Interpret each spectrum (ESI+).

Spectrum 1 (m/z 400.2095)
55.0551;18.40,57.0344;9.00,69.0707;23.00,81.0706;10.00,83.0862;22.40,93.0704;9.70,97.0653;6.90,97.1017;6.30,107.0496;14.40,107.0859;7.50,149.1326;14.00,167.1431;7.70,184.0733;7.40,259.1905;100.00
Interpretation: Losses from the precursor: C2H8NO4P to 259.1905. Low-mass fragments fit 167.1431 C11H19O+, 149.1326 C11H17+, 107.0859 C8H11+, 107.0496 C7H7O+, 97.1017 C7H13+, 97.0653 C6H9O+, 93.0704 C7H9+, 83.0862 C6H11+, 81.0706 C6H9+. No confident formula. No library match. CE 27.5.

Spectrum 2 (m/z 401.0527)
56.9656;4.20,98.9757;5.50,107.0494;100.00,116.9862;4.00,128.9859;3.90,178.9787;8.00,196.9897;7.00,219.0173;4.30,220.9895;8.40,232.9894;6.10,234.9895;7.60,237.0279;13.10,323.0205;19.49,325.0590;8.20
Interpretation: Reads as metal adduct ion. Estimated probability 0.50. CE 27.5.

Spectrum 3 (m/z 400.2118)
67.0549;2.10,79.0549;2.60,80.0501;5.30 [C5H6N+],87.0446;6.40 [C4H7O2+],95.0496;2.30,107.0495;100.00 [C7H7O+],136.0761;2.00,148.0756;6.10 [C9H10NO+],166.0863;13.00 [C9H12NO2+],185.0833;2.10,186.0911;9.80 [C12H12NO+],272.1280;4.70 [C16H18NO3+],294.1698;24.40,400.2113;50.39 [C23H30NO5+ precursor]
Interpretation: C23H30NO5+; most likely C23H29NO5 as [M+H]+. No structure assigned. Estimated probability 0.79. CE 27.5.

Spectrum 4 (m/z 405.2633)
67.0550;50.59 [C5H7+],69.0706;43.31 [C5H9+],79.0549;47.90 [C6H7+],81.0705;56.59 [C6H9+],91.0548;51.22 [C7H7+],93.0704;38.89 [C7H9+],105.0702;44.19 [C8H9+],131.0855;30.81 [C10H11+],369.2420;31.91,377.1303;100.00,387.2527;42.31,388.3209;40.99,395.1408;30.91,405.2645;83.50 [C24H37O5+ precursor]
Interpretation: Ion formula C24H37O5+; adduct and structure open. Estimated probability 0.99. CE 27.5.

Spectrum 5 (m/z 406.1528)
57.0708;30.59 [C4H9+],69.0707;100.00 [C5H9+],115.0756;12.10 [C6H11O2+],126.9948;10.20 [C6H4ClO+],129.0104;17.40 [C6H6ClO+],141.0102;17.90 [C7H6ClO+],166.0613;20.20 [C7H8N3O2+],180.0766;10.10 [C8H10N3O2+],181.0845;12.10 [C8H11N3O2+•],197.0729;53.08 [C11H14ClO+],243.1438;8.90,278.1505;9.70 [C14H20N3O3+],353.2172;16.80,406.1531;15.00 [C20H25ClN3O4+ precursor]
Interpretation: Ion formula probably C20H25ClN3O4+. Estimated probability 0.59. CE 27.5.

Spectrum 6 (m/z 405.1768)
81.0704;3.00,107.0495;23.50 [C7H7O+],126.0300;4.10 [C4H4N3O2+],144.0402;1.70,158.0561;3.20,224.1028;100.00 [C10H14N3O3+],225.1061;2.30,238.1186;4.20 [C11H16N3O3+],242.1135;6.90 [C10H16N3O4+],256.1291;34.79 [C11H18N3O4+],268.1293;7.40 [C12H18N3O4+],299.1351;1.60,362.1708;23.40,405.1771;2.10 [C19H25N4O6+ precursor]
Interpretation: C19H25N4O6+; most likely C19H24N4O6 as [M+H]+. No structure assigned. Estimated probability 0.87. CE 27.5.

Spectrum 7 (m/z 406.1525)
57.0707;100.00 [C4H9+],69.0706;34.30 [C5H9+],70.0407;9.20,113.0001;9.50 [C2H6ClO3+],114.0300;5.20 [C3H4N3O2+],115.0756;9.00 [C6H11O2+],136.0869;11.00 [C7H10N3+],141.0101;6.50 [C7H6ClO+],169.0260;7.90 [C5H10ClO4+],197.0727;22.09 [C11H14ClO+],266.0326;16.39 [C11H9ClN3O3+],350.0902;8.60 [C16H17ClN3O4+ loss of C4H8],378.1577;8.10,406.1523;28.00 [C20H25ClN3O4+ precursor]
Interpretation: C20H25ClN3O4+; most likely C20H24ClN3O4 as [M+H]+. No structure assigned. Estimated probability 0.84. CE 27.5.
Ranked candidates for C20H24ClN3O4 [M+H]+: CC(C)(C)OC(=O)c1cccc(-n2nc(Cl)cc(NC(=O)C(C)(C)C)c2=O)c1, p=0.08; CC(C)(C)c1cc(N=Nc2ccc(Cl)c(O)c2[N+](=O)[O-])c(O)c(C(C)(C)C)c1 (in silico), p=0.05; CC(C)(C)c1cc(N=Nc2ccc(Cl)cc2[N+](=O)[O-])c(O)c(C(C)(C)CO)c1 (in silico), p=0.03; not listed, p=0.84

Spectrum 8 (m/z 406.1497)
70.0657;13.00 [C4H8N+],79.0548;8.50 [C6H7+],81.0704;10.30 [C6H9+],85.0289;7.60 [C4H5O2+],91.0546;8.40 [C7H7+],93.0703;8.80 [C7H9+],105.0701;7.20 [C8H9+],107.0495;100.00 [C7H7O+],120.0444;47.61 [C7H6NO+],138.0549;27.29 [C7H8NO2+],244.0976;7.90 [C14H14NO3+],257.0444;12.70 [C14H9O5+],285.0391;28.59,313.0344;46.29
Interpretation: Ion formula probably C20H24NO8+. Estimated probability 0.60. CE 27.5.

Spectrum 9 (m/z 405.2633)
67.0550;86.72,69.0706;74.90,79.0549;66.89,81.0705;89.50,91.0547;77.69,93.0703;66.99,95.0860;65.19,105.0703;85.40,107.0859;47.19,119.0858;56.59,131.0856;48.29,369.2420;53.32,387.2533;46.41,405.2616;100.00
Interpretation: Losses from the precursor: H2O to 387.2533. Low-mass fragments fit 131.0856 C10H11+, 119.0858 C9H11+, 107.0859 C8H11+, 105.0703 C8H9+, 95.0860 C7H11+, 93.0703 C7H9+, 91.0547 C7H7+, 81.0705 C6H9+, 79.0549 C6H7+. No confident formula. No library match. CE 27.5.

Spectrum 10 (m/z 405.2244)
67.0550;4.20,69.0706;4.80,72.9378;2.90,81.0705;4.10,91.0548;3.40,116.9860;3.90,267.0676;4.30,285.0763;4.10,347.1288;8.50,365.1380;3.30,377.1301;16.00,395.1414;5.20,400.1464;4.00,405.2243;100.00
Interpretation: Low-mass fragments fit 91.0548 C7H7+, 81.0705 C6H9+, 69.0706 C5H9+. No confident formula. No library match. CE 27.5.

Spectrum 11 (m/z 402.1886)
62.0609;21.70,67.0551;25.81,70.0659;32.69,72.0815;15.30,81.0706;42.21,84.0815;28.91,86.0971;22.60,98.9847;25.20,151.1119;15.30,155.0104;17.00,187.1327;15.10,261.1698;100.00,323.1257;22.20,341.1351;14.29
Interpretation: Losses from the precursor: C2H8NO4P to 261.1698. Low-mass fragments fit 151.1119 C10H15O+, 86.0971 C5H12N+, 84.0815 C5H10N+, 81.0706 C6H9+. No confident formula. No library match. CE 27.5.

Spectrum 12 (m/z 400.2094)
55.0551;1.90,60.0816;6.00 [C3H10N+],70.0659;6.50 [C4H8N+],71.0736;2.70,84.0814;2.70,86.0971;33.40 [C5H12N+],98.9847;3.10,104.1074;3.00,110.0717;2.50,125.0001;21.50 [C2H6O4P+],131.0492;3.60,132.0526;2.50,184.0734;100.00 [C5H15NO4P+],400.2085;3.00 [C16H35NO8P+ precursor]
Interpretation: A weak lead: LPC 8:0;O, C16H34NO8P, [M+H]+. Estimated probability 0.86. CE 27.5.

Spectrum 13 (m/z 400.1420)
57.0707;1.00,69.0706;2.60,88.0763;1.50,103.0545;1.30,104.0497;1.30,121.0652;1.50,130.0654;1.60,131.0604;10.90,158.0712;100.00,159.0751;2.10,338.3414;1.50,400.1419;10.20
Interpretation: Low-mass fragments fit 158.0712 C9H8N3+, 131.0604 C8H7N2+. Tentative formulas, best first: C21H23ClN3O3+ (score 0.31, explains 85%). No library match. CE 27.5.

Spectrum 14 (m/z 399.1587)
55.0551;11.90 [C4H7+],83.0498;37.11 [C5H7O+],107.0495;100.00 [C7H7O+],129.0701;19.20 [C10H9+],131.0493;15.10 [C9H7O+],145.0648;29.10 [C10H9O+],157.0650;32.69 [C11H9O+],225.0911;15.20 [C15H13O2+],237.0910;12.50 [C16H13O2+],249.0911;16.50 [C17H13O2+],263.1070;12.30 [C18H15O2+],275.1064;9.40,369.1477;18.20,381.1489;9.50 [C26H21O3+ loss of H2O]
Interpretation: Ion formula probably C26H23O4+. Estimated probability 0.80. CE 27.5.
Ranked candidates for C26H22O4 [M+H]+: O=C(O)C=Cc1ccc(C2=C(c3cccc(O)c3)CCCc3cc(O)ccc32)cc1, p=0.10; O=C(O)C=Cc1ccc(C2=C(c3ccc(O)cc3)CCCc3cc(O)ccc32)cc1, p=0.04; not listed, p=0.86

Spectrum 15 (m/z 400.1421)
57.0707;49.19 [C4H9+],69.0706;93.02 [C5H9+],126.9946;9.70 [C6H4ClO+],129.0102;18.01 [C6H6ClO+],141.0102;23.30 [C7H6ClO+],158.0714;23.30 [C9H8N3+],169.0417;9.60 [C9H10ClO+],170.0713;33.40 [C10H8N3+],197.0727;28.10 [C11H14ClO+],208.0269;13.00 [C9H7ClN3O+],255.1364;26.10 [C15H17N3O+•],296.0585;26.71 [C16H11ClN3O+],297.0662;24.60,382.1313;100.00
Interpretation: Ion formula probably C21H23ClN3O3+. Estimated probability 0.57. CE 27.5.

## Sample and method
Organism listed for the study: Cucurbita moschata
Acquired on: Q Exactive
Title: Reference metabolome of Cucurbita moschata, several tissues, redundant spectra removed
